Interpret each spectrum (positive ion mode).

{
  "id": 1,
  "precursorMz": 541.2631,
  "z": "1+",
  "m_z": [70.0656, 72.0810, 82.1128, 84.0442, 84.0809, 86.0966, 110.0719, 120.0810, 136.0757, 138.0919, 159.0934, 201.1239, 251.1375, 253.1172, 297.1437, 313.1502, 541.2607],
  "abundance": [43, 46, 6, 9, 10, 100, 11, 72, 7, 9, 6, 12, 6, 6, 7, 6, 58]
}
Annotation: By mass alone: 138.0919 C8H12NO+, 136.0757 C8H10NO+, 120.0810 C8H10N+, 86.0966 C5H12N+, 84.0809 C5H10N+, 84.0442 C4H6NO+, 72.0810 C4H10N+, 70.0656 C4H8N+. Often a marker: 120.0810 (phenylalanine immonium), 86.0966 (leucine or isoleucine immonium), 70.0656 (proline immonium); isomers are possible. Retention time: 3.6 min.

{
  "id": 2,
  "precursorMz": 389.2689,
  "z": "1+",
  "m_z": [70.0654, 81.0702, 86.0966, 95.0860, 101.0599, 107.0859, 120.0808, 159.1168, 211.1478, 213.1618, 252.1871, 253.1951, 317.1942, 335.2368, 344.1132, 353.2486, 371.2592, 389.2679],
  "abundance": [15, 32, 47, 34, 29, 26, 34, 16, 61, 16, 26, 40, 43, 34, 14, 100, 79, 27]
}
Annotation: Mass differences fit H2O to 371.2592, 2 H2O to 353.2486, 3 H2O to 335.2368. By mass alone: 159.1168 C12H15+, 120.0808 C8H10N+, 107.0859 C8H11+, 101.0599 C5H9O2+, 95.0860 C7H11+, 86.0966 C5H12N+, 81.0702 C6H9+, 70.0654 C4H8N+. Often a marker: 120.0808 (phenylalanine immonium), 86.0966 (leucine or isoleucine immonium), 70.0654 (proline immonium); isomers are possible. Retention time: 3.6 min.

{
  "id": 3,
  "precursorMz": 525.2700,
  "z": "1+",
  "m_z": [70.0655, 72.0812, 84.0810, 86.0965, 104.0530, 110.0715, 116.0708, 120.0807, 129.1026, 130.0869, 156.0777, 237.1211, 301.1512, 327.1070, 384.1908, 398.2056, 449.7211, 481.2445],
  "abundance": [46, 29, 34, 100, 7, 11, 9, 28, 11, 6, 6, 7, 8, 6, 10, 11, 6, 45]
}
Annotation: Tentative composition C26H38N4NaO6+. (p = 0.65). Retention time: 3.6 min.
Annotated peaks: 70.0655 C4H8N+ | 72.0812 C4H10N+ | 84.0810 C5H10N+ | 86.0965 C5H12N+ | 110.0715 C5H8N3+ | 116.0708 C5H10NO2+ | 120.0807 C8H10N+ | 129.1026 C6H13N2O+ | 130.0869 C6H12NO2+ | 237.1211 C10H18N2NaO3+ | 301.1512 C12H21N4O5+ | 327.1070 C14H16N4NaO4+ | 398.2056 C20H29N3NaO4+

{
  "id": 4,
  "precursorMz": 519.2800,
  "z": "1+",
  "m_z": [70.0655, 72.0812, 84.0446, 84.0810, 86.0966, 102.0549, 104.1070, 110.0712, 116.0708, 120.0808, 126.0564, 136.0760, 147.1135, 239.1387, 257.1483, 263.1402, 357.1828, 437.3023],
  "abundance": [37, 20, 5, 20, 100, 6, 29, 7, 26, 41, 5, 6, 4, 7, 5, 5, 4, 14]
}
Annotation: Likely formula C26H38N4O7 ([M+H]+, ion C26H39N4O7+). (p = 0.75). Retention time: 3.6 min.
Annotated peaks: 70.0655 C4H8N+ | 72.0812 C4H10N+ | 84.0446 C4H6NO+ | 84.0810 C5H10N+ | 86.0966 C5H12N+ | 102.0549 C4H8NO2+ | 104.1070 C5H14NO+ | 110.0712 C5H8N3+ | 116.0708 C5H10NO2+ | 120.0808 C8H10N+ | 136.0760 C8H10NO+ | 147.1135 C6H15N2O2+ | 239.1387 C12H19N2O3+ | 263.1402 C14H19N2O3+ | 357.1828 C20H25N2O4+
Candidates for C26H38N4O7 [M+H]+, with the chance of each: CCC(C)C(NC(=O)C(NC(C)=O)C(C)O)C(=O)NC(Cc1ccccc1)C(=O)N1CCCC1C(=O)O (in silico) (0.12) | other (0.88)

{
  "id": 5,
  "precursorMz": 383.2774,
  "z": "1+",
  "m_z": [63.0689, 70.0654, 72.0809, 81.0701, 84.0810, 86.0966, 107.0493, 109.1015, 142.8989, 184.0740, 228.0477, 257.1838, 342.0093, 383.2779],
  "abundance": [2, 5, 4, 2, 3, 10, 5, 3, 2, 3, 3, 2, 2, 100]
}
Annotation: By mass alone: 109.1015 C8H13+, 107.0493 C7H7O+, 86.0966 C5H12N+, 84.0810 C5H10N+, 81.0701 C6H9+, 72.0809 C4H10N+, 70.0654 C4H8N+. Often a marker: 84.0810 (lysine or pipecolate immonium), 70.0654 (proline immonium); isomers are possible. Retention time: 3.7 min.

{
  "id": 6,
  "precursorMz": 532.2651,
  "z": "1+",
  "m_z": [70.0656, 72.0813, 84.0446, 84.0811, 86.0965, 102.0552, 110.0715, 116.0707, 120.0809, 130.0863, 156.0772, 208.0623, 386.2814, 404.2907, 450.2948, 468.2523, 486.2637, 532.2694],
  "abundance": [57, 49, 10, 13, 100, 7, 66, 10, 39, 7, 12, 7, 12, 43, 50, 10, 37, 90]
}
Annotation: By mass alone: 156.0772 C6H10N3O2+, 130.0863 C6H12NO2+, 120.0809 C8H10N+, 116.0707 C5H10NO2+, 110.0715 C5H8N3+, 102.0552 C4H8NO2+, 86.0965 C5H12N+, 84.0811 C5H10N+, 84.0446 C4H6NO+, 72.0813 C4H10N+, 70.0656 C4H8N+. Often a marker: 120.0809 (phenylalanine immonium), 110.0715 (histidine immonium), 86.0965 (leucine or isoleucine immonium); isomers are possible. Retention time: 3.7 min.

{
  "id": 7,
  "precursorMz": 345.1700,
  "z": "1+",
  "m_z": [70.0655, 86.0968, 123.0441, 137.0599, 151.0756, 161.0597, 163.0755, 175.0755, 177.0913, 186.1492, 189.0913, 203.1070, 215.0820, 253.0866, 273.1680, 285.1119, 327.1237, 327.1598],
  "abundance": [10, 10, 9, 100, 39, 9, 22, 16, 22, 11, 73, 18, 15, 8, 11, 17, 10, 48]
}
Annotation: Mass differences fit H2O to 327.1598. By mass alone: 123.0441 C7H7O2+, 86.0968 C5H12N+, 70.0655 C4H8N+. Retention time: 3.7 min.

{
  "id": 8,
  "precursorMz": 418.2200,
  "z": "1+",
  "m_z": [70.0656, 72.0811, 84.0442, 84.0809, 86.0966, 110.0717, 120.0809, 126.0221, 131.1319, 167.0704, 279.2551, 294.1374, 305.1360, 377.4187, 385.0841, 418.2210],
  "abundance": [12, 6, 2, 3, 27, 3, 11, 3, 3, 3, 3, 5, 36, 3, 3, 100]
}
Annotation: By mass alone: 120.0809 C8H10N+, 86.0966 C5H12N+, 84.0809 C5H10N+, 84.0442 C4H6NO+, 72.0811 C4H10N+, 70.0656 C4H8N+. Often a marker: 120.0809 (phenylalanine immonium), 86.0966 (leucine or isoleucine immonium), 70.0656 (proline immonium); isomers are possible. Retention time: 3.7 min.

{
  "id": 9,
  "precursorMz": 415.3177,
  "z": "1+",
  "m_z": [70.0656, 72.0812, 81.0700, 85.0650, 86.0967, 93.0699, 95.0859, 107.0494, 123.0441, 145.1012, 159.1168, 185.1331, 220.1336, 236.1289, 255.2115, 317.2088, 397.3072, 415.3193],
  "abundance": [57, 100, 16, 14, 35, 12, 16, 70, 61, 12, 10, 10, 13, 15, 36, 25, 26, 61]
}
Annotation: Likely formula C22H42N2O5 ([M+H]+, ion C22H43N2O5+). A better scan would help confirm this. (p = 0.78). Retention time: 3.7 min.
Annotated peaks: 70.0656 C4H8N+ | 72.0812 C4H10N+ | 81.0700 C6H9+ | 85.0650 C5H9O+ | 86.0967 C5H12N+ | 93.0699 C7H9+ | 95.0859 C7H11+ | 107.0494 C7H7O+ | 123.0441 C7H7O2+ | 145.1012 C11H13+ | 159.1168 C12H15+ | 185.1331 C14H17+ | 220.1336 C13H18NO2+ | 255.2115 C19H27+ | 317.2088 C15H29N2O5+ | 397.3072 C22H41N2O4+ | 415.3193 C22H43N2O5+ (precursor)

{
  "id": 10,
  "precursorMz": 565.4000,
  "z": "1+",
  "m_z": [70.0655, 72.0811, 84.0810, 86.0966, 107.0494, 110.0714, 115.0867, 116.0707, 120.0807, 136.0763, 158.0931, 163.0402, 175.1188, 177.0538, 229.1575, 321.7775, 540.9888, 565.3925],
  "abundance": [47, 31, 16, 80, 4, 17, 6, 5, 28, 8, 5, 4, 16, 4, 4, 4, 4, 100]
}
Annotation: By mass alone: 136.0763 C8H10NO+, 120.0807 C8H10N+, 116.0707 C5H10NO2+, 115.0867 C5H11N2O+, 110.0714 C5H8N3+, 107.0494 C7H7O+, 86.0966 C5H12N+, 84.0810 C5H10N+, 72.0811 C4H10N+, 70.0655 C4H8N+. Often a marker: 120.0807 (phenylalanine immonium), 110.0714 (histidine immonium), 86.0966 (leucine or isoleucine immonium); isomers are possible. Retention time: 3.7 min.

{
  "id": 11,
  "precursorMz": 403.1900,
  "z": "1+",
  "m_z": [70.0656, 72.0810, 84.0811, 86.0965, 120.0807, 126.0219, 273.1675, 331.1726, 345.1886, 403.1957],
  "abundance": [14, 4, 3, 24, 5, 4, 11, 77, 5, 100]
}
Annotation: By mass alone: 120.0807 C8H10N+, 86.0965 C5H12N+, 70.0656 C4H8N+. Often a marker: 86.0965 (leucine or isoleucine immonium), 70.0656 (proline immonium); isomers are possible. Retention time: 3.7 min.

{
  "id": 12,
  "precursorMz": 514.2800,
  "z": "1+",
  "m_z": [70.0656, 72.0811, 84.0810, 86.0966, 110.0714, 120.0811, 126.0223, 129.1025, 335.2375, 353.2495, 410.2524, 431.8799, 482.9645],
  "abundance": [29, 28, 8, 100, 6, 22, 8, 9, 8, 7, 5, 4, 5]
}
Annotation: By mass alone: 129.1025 C6H13N2O+, 120.0811 C8H10N+, 110.0714 C5H8N3+, 86.0966 C5H12N+, 84.0810 C5H10N+, 72.0811 C4H10N+, 70.0656 C4H8N+. Often a marker: 120.0811 (phenylalanine immonium), 86.0966 (leucine or isoleucine immonium), 70.0656 (proline immonium); isomers are possible. Retention time: 3.7 min.

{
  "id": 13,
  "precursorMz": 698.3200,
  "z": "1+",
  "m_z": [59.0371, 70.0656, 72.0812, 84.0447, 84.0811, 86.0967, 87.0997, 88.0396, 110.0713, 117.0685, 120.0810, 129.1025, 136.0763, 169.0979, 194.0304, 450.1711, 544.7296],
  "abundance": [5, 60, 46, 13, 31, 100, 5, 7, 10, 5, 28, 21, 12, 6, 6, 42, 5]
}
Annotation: Tentative composition C35H48N5O8S+. A better scan would help confirm this. (p = 0.59). Retention time: 3.7 min.
Annotated peaks: 70.0656 C4H8N+ | 72.0812 C4H10N+ | 84.0447 C4H6NO+ | 84.0811 C5H10N+ | 86.0967 C5H12N+ | 88.0396 C3H6NO2+ | 110.0713 C5H8N3+ | 120.0810 C8H10N+ | 129.1025 C6H13N2O+ | 136.0763 C8H10NO+ | 169.0979 C8H13N2O2+ | 450.1711 C21H28N3O6S+

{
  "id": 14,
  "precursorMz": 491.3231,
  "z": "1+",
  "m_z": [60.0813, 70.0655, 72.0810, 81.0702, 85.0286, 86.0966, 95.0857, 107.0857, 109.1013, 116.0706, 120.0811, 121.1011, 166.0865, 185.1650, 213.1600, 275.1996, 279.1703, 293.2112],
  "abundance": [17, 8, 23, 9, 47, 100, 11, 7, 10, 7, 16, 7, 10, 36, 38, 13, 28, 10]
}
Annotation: [M+H]+ of C26H42N4O5; a weak lead is CC(C)CC(N)C(=O)NC(CC(C)C)C(=O)NC(C(=O)NC(Cc1ccccc1)C(=O)O)C(C)C or something close to it. Likely class: Polypeptides. A better scan would help confirm this. (p = 0.52). Retention time: 3.7 min.
Annotated peaks: 60.0813 C3H10N+ | 70.0655 C4H8N+ | 72.0810 C4H10N+ | 81.0702 C6H9+ | 85.0286 C4H5O2+ | 86.0966 C5H12N+ | 95.0857 C7H11+ | 107.0857 C8H11+ | 109.1013 C8H13+ | 116.0706 C5H10NO2+ | 120.0811 C8H10N+ | 121.1011 C9H13+ | 166.0865 C9H12NO2+ | 185.1650 C10H21N2O+ | 213.1600 C11H21N2O2+ | 275.1996 C16H25N3O+• | 279.1703 C15H23N2O3+ | 293.2112 C18H29O3+

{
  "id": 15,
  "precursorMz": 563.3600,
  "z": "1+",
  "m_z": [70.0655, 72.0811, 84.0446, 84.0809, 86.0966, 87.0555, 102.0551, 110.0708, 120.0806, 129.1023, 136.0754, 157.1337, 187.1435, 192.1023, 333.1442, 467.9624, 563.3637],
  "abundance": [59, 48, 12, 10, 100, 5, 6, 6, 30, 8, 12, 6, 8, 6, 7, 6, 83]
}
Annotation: Candidate ion formulas, none certain: C33H47N4O4+ (score 0.09, explains 87%). By mass alone: 157.1337 C8H17N2O+, 129.1023 C6H13N2O+, 120.0806 C8H10N+, 110.0708 C5H8N3+, 102.0551 C4H8NO2+, 87.0555 C3H7N2O+, 86.0966 C5H12N+, 84.0809 C5H10N+, 84.0446 C4H6NO+, 72.0811 C4H10N+, 70.0655 C4H8N+. Often a marker: 120.0806 (phenylalanine immonium), 86.0966 (leucine or isoleucine immonium), 70.0655 (proline immonium); isomers are possible. Retention time: 3.7 min.

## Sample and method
Organism or sample type: Mus musculus
Acquired on: Q Exactive
Preparation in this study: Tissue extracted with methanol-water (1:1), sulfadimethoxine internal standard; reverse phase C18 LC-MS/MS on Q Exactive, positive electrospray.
Extract: methanol-water (1:1)
Method: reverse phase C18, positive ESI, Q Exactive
Dataset: ABX 3D Mouse Plates 1-16
Accession: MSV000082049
